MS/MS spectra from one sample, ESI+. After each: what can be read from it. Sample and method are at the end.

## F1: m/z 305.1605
strong (>30%): 70.0651 [C4H8N+] 112.0865 [C5H10N3+] 145.0274 [C9H5O2+] 177.0542 [C10H9O3+]
medium (5-30%): 117.0331 [C8H5O+] 129.1023 [C6H13N2O+] 146.0301 178.0571 194.0800 [C10H12NO3+]
Ion C15H21N4O3+, likely [M+H]+ of C15H20N4O3; structure open. Confidence 0.80. Retention 215 s.
Possible structures for C15H20N4O3 [M+H]+ (probability): 0.17 COc1cc(C=CC(=O)NC2CCCN2C(=N)N)ccc1O (in silico); 0.06 COc1ccc(C=CC(=O)NC2CCCN2C(=N)N)cc1O; 0.77 none of these

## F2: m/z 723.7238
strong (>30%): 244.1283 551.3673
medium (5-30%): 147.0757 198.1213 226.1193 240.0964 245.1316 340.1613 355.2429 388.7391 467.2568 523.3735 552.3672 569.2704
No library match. No formula scored well. By mass alone: 147.0757 C5H11N2O3+. Retention 228 s.

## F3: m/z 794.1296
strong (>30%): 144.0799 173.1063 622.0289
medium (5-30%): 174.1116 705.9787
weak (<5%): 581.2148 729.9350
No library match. No formula scored well. By mass alone: 173.1063 C11H13N2+, 144.0799 C10H10N+. Retention 148 s.

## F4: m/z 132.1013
strong (>30%): 86.0958 [C5H12N+]
medium (5-30%): 69.0701 [C5H9+] 87.0999
Tentatively Leucine, CC(C)CC(N)C(=O)O or a related isomer (C6H13NO2, [M+H]+). Class: Carboxylic acids and derivatives. Confidence 0.56. Retention 22 s.
Possible structures for C6H13NO2 [M+H]+ (probability): 0.56 Leucine, CC(C)CC(N)C(=O)O; 0.08 Isoleucine, CCC(C)C(N)C(=O)O; 0.36 none of these

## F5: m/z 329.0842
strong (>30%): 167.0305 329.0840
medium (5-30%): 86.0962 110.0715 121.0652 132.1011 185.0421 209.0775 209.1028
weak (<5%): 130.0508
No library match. No formula scored well. Mass differences fit C6H10O5 to 167.0305. By mass alone: 121.0652 C8H9O+, 86.0962 C5H12N+. Retention 22 s.

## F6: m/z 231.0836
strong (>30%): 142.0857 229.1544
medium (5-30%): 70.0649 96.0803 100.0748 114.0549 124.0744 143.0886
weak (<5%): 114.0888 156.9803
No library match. No formula scored well. By mass alone: 114.0549 C5H8NO2+, 96.0803 C6H10N+, 70.0649 C4H8N+. Often a marker: 70.0649 (proline immonium); isomers are possible. Retention 21 s.

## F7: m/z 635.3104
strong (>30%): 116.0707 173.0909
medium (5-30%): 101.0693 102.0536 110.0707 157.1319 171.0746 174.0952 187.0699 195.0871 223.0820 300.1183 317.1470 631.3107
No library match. No formula scored well. By mass alone: 173.0909 C7H13N2O3+, 116.0707 C5H10NO2+, 102.0536 C4H8NO2+. Retention 209 s.

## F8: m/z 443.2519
strong (>30%): 84.0802 [C5H10N+] 129.1018 [C6H13N2O+]
medium (5-30%): 70.0644 [C4H8N+] 86.0938 110.0704 [C5H8N3+] 120.0801 [C8H10N+] 159.0758 [C6H11N2O3+] 173.1276 [C8H17N2O2+] 186.1259 [C13H16N+] 200.1377 [C9H18N3O2+] 201.1250 229.1512 254.1117 [C11H16N3O4+] 426.2169
Ion C20H35N4O7+, likely [M+H]+ of C20H34N4O7; structure open. This scan alone may not settle the call. Confidence 0.75. Retention 209 s.

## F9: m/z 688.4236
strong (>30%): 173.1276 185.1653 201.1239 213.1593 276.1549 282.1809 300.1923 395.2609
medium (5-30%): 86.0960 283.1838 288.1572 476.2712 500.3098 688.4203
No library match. No formula scored well. By mass alone: 86.0960 C5H12N+. Often a marker: 86.0960 (leucine or isoleucine immonium); isomers are possible. Retention 254 s.

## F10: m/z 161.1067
strong (>30%): 143.0725 [C10H9N+•] 144.0799 [C10H10N+]
medium (5-30%): 91.0540 [C7H7+] 115.0538 [C9H7+] 117.0680 127.0536 145.0835 155.0600
Likely Tryptamine, NCCc1c[nH]c2ccccc12 (C10H12N2, [M+H]+). Confidence 0.83. Retention 76 s.
Possible structures for C10H12N2 [M+H]+ (probability): 0.83 Tryptamine, NCCc1c[nH]c2ccccc12; 0.17 none of these

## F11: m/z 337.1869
strong (>30%): 175.0384 [C10H7O3+] 207.0649 [C11H11O4+]
medium (5-30%): 119.0487 [C8H7O+] 145.0269 147.0435 [C9H7O2+] 176.0414 177.0536 [C10H9O3+] 208.0672 337.1849 [C16H25N4O4+ (precursor)]
weak (<5%): 114.1027 [C5H12N3+]
Tentatively Sinapoylagmatine, COc1cc(C=CC(=O)NCCCCN=C(N)N)cc(OC)c1O (C16H24N4O4, [M+H]+). Confidence 0.66. Retention 202 s.
Possible structures for C16H24N4O4 [M+H]+ (probability): 0.66 Sinapoylagmatine, COc1cc(C=CC(=O)NCCCCN=C(N)N)cc(OC)c1O; 0.34 none of these

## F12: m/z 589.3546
strong (>30%): 86.0954 [C5H12N+] 163.0690 173.1276 [C8H17N2O2+] 199.1798 [C11H23N2O+] 201.1221 [C9H17N2O3+] 227.1744 [C12H23N2O2+] 296.1956 [C15H26N3O3+] 314.2074 [C15H28N3O4+]
medium (5-30%): 129.1024 [C6H13N2O+] 409.2817 558.0129 569.1235 586.0524 587.1389
Ion formula probably C26H49N6O9+. Confidence 0.53. Retention 217 s.
Possible structures for C26H48N6O9 [M+H]+ (probability): 0.04 CCC(C)C(NC(=O)C(N)C(C)O)C(=O)NC(CC(C)C)C(=O)NC(CC(=O)O)C(=O)NC(CCCCN)C(=O)O; 0.04 CCC(C)C(NC(=O)C(NC(=O)C(N)C(C)O)C(C)C)C(=O)NC(C(=O)NC(C(=O)NCC(=O)O)C(C)O)C(C)C (in silico); 0.03 CCC(C)C(NC(=O)C(CO)NC(=O)C(CC(C)C)NC(=O)C(N)CCCCN)C(=O)NC(CCC(=O)O)C(=O)O; 0.89 none of these

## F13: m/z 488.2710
strong (>30%): 86.0964 [C5H12N+] 197.1264 201.1226 [C9H17N2O3+] 242.1488 [C11H20N3O3+] 243.1356
medium (5-30%): 84.0443 [C4H6NO+] 84.0800 [C5H10N+] 101.0703 [C4H9N2O+] 110.0710 [C5H8N3+] 129.1036 132.1009 [C6H14NO2+] 156.1007 [C8H14NO2+] 185.1608 335.1851
Ion C21H38N5O8+, likely [M+H]+ of C21H37N5O8; structure open. Confidence 0.88. Retention 223 s.

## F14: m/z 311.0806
strong (>30%): 108.0439 [C6H6NO+] 156.0109 [C6H6NO2S+ from *S(=O)(=O)c1ccc(N)cc1] 156.0762 [C6H10N3O2+ from *Nc1cc(OC)nc(OC)n1]
medium (5-30%): 92.0491 [C6H6N+ from *c1ccc(N)cc1] 154.0606 [C6H8N3O2+ from *Nc1cc(OC)nc(OC)n1] 155.0679 157.0790 173.0578 218.0223 [C6H8N3O4S+ from *S(=O)(=O)Nc1cc(OC)nc(OC)n1] 245.1026 [C12H13N4O2+] 311.0798 [C12H15N4O4S+ (precursor)]
weak (<5%): 127.0492 [C5H7N2O2+] 230.0792
Likely Sulfadimethoxine, COc1cc(NS(=O)(=O)c2ccc(N)cc2)nc(OC)n1 (C12H14N4O4S, [M+H]+). Class: Benzene and substituted derivatives. Confidence 0.79. Retention 261 s.
Possible structures for C12H14N4O4S [M+H]+ (probability): 0.79 Sulfadimethoxine, COc1cc(NS(=O)(=O)c2ccc(N)cc2)nc(OC)n1; 0.09 sulphamoprine, COc1cc(OC)nc(NS(=O)(=O)c2ccc(N)cc2)n1; 0.05 Sulfadoxine, COc1ncnc(NS(=O)(=O)c2ccc(N)cc2)c1OC; 0.07 none of these

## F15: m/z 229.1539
strong (>30%): 142.0858 [C7H12NO2+] 229.1540 [C11H21N2O3+ (precursor)]
medium (5-30%): 70.0651 [C4H8N+] 114.0543 [C5H8NO2+] 143.0880
weak (<5%): 96.0817 114.0900 [C6H12NO+] 124.0756 [C7H10NO+] 170.0790
Tentatively Tmap, CC(C(=O)N1CCCC1C(=O)[O-])[N+](C)(C)C (C11H21N2O3, [M]+). Confidence 0.67. Retention 25 s.
Possible structures (probability): 0.67 Tmap, CC(C(=O)N1CCCC1C(=O)[O-])[N+](C)(C)C as [M]+; 0.03 C[N+](C)(C)CCC(=O)N1CCCC1C(=O)O as [M]+ (in silico); 0.30 none of these

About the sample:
Source given for the study: food metagenome
Instrument: maXis
Method: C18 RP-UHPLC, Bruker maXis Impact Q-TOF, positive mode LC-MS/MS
Extract: ethanol
Material: food and beverage
Study: Global Foodomics dataset 3500
Keywords: food
Repository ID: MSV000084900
